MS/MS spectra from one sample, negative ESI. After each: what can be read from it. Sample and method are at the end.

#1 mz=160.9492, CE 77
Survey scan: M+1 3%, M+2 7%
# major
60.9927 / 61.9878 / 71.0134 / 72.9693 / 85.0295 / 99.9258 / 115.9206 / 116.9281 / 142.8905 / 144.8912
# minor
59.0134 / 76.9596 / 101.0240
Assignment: No annotation. Observed at 30.6 min.

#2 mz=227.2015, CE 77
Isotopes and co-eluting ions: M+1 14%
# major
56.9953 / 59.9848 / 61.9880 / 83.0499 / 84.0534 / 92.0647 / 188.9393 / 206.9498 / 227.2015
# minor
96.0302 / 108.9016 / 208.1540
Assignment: Tentative composition C14H27O2-. Some main peaks are unassigned, so the spectrum may be mixed. Observed at 30.6 min.

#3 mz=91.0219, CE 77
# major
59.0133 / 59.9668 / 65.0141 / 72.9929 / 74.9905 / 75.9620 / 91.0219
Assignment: Not annotated. The spectrum may be mixed. Observed at 30.7 min.

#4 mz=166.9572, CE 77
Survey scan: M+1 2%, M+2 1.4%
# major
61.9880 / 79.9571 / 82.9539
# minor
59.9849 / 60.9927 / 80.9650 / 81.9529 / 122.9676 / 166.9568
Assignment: Reads as inorganic or metal-containing ion. Estimated probability 0.80. Observed at 30.8 min.

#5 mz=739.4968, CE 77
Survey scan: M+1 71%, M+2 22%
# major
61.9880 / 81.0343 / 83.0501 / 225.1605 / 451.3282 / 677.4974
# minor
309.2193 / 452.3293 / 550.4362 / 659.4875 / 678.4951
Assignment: By mass alone: 83.0501 C5H7O-, 81.0343 C5H5O-. Observed at 30.8 min.

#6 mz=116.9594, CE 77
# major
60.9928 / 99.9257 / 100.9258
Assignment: Reads as inorganic or metal-containing ion. Estimated probability 0.80. The spectrum may be mixed. Observed at 30.8 min.

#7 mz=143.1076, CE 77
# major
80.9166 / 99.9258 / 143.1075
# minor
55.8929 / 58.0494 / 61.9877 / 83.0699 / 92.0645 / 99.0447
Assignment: Likely formula C8H16O2 ([M-H]-, ion C8H15O2-). Some main peaks are unassigned, so the spectrum may be mixed. The spectrum may be mixed. Observed at 30.8 min.

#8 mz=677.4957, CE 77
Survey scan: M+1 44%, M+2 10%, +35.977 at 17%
# major
61.9880 / 71.9484 / 81.0344 [C5H5O-] / 83.0501 [C5H7O-] / 95.9759 / 192.0170 / 193.1859 / 207.1500 [C12H19N2O-] / 209.8395 / 225.1606 [C12H21N2O2-] / 242.0431 / 290.7965 / 351.7787 / 451.3271 [C24H43N4O4-] / 492.6515
Assignment: Tentative composition C36H65N6O6-. Estimated probability 0.81. Observed at 30.9 min.

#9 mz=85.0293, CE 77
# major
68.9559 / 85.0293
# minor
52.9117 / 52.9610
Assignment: Likely formula C4H6O2 ([M-H]-, ion C4H5O2-). The spectrum may be mixed. Observed at 30.9 min.

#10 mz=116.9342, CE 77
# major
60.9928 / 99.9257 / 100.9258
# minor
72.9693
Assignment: Reads as inorganic or metal-containing ion. Estimated probability 0.80. The spectrum may be mixed. Observed at 30.9 min.

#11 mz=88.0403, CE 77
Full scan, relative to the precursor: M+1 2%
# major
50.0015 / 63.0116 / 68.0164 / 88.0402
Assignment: Likely formula C3H7NO2 ([M-H]-, ion C3H6NO2-). Observed at 30.9 min.

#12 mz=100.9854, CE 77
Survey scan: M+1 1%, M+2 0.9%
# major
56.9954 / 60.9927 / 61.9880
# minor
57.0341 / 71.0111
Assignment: Precursor loses CO2 to 56.9954. Observed at 30.9 min.

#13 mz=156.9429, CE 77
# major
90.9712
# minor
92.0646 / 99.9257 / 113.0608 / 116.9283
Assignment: Reads as inorganic or metal-containing ion. Estimated probability 0.80. The spectrum may be mixed. Observed at 30.9 min.

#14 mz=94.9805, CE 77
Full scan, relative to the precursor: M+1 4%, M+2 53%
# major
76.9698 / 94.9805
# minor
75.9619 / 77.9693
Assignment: Reads as inorganic or metal-containing ion. A better scan would help confirm this. Estimated probability 0.78. Observed at 30.9 min.

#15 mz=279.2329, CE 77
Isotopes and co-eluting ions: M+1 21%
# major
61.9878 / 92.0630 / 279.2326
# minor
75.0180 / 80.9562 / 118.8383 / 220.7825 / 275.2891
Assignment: Tentative composition C18H31O2-. Observed at 31.0 min.

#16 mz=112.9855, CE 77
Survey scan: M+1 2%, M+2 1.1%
# major
68.9954 [CF3- loss of CO2]
# minor
112.9853 [precursor]
Assignment: [M-H]- of C2HF3O2, probably Trifluoroacetic acid, O=C(O)C(F)(F)F. Class: Carboxylic acids and derivatives. Estimated probability 0.80. Observed at 31.0 min.
Structure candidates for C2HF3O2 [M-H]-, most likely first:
- Trifluoroacetic acid, O=C(O)C(F)(F)F 0.80
- something else 0.20

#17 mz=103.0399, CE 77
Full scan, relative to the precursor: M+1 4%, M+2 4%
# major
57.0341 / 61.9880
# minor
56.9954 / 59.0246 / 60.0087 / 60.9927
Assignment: The ion is C4H7O3-. Some main peaks are unassigned, so the spectrum may be mixed. Observed at 31.0 min.

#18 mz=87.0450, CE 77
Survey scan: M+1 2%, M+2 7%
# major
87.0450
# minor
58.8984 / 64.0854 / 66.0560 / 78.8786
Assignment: Tentative composition C4H7O2-. Observed at 31.0 min.

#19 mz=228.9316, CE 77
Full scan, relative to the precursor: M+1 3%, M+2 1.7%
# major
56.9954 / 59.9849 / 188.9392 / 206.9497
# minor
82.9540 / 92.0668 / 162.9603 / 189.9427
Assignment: Reads as inorganic or metal-containing ion. Estimated probability 0.80. Observed at 31.1 min.

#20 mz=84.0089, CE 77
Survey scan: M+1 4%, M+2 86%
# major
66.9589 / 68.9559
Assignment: Tentative composition C3H2NO2-. Observed at 31.1 min.

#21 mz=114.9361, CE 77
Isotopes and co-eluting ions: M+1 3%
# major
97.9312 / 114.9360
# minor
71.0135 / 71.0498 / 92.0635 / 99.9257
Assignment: No confident match or formula. Observed at 31.2 min.

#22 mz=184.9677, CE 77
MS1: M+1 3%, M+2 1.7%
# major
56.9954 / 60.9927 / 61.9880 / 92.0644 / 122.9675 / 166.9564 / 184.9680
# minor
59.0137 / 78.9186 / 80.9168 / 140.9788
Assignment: Precursor loses H2O to 166.9564. Observed at 31.2 min.

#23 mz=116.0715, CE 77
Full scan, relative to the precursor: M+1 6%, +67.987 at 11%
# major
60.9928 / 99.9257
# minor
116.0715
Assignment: The ion is C5H10NO2-. Some main peaks are unassigned, so the spectrum may be mixed. Observed at 31.2 min.

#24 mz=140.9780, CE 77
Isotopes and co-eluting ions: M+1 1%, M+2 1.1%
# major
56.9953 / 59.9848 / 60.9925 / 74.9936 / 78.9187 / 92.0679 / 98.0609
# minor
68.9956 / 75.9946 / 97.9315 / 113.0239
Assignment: No annotation. Observed at 31.3 min.

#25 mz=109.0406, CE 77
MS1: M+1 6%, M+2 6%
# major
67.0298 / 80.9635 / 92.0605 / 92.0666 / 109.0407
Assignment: Likely formula C5H6N2O ([M-H]-, ion C5H5N2O-). Observed at 31.4 min.

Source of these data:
Species named by the depositors: Mus musculus
MS platform: Thermo Q Exactive Orbitrap
Preparation in this study: Stool homogenized in 50% acetonitrile, extracted with cold methanol containing labelled internal standards; 10 uL injected on HILIC (ZIC-pHILIC) LC-MS, Q Exactive Orbitrap, full scan with polarity switching, 85-1275 m/z; IDEOM processing.
This injection: material: Feces; chromatography: HILIC; Merck SeQuant ZIC-pHILIC (150 x 2.1mm,5um)
Title: Human to mouse microbiota transfer model demonstrates disease-modifying effects of the short-chain fatty acid biotherapy modified microbiota
